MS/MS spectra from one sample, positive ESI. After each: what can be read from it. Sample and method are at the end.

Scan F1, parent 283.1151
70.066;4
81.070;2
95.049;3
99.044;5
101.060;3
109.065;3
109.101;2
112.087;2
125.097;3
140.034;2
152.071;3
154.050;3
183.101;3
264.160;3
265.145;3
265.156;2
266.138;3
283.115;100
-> Small ions: 109.101 C8H13+, 81.070 C6H9+, 70.066 C4H8N+. Possible markers: 70.066 (proline immonium). Formula: undetermined. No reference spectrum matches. Retention time: 0.8 min.

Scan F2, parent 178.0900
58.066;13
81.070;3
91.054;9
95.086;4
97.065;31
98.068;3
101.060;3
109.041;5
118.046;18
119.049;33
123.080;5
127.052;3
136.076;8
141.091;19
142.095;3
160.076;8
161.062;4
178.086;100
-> Small ions: 58.066 C3H8N+. Formula: undetermined. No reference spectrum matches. Retention time: 0.8 min.

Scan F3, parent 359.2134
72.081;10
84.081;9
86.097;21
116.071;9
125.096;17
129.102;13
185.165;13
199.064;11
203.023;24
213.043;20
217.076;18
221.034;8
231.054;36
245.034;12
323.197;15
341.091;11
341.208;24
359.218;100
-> Small ions: 116.071 C5H10NO2+, 86.097 C5H12N+, 84.081 C5H10N+, 72.081 C4H10N+. Possible markers: 86.097 (leucine or isoleucine immonium), 84.081 (lysine or pipecolate immonium). Formula: undetermined. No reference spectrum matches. Retention time: 0.9 min.

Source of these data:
Species: Homo sapiens
Mass spectrometer: Q Exactive
Clinical group: healthy
Method: C18 positive ESI, Q Exactive
Extract: ethanol-water (9:1)
Material: feces
Project: Amerindians UrbanizationGradient
Tags: feces, urine, skin, urban
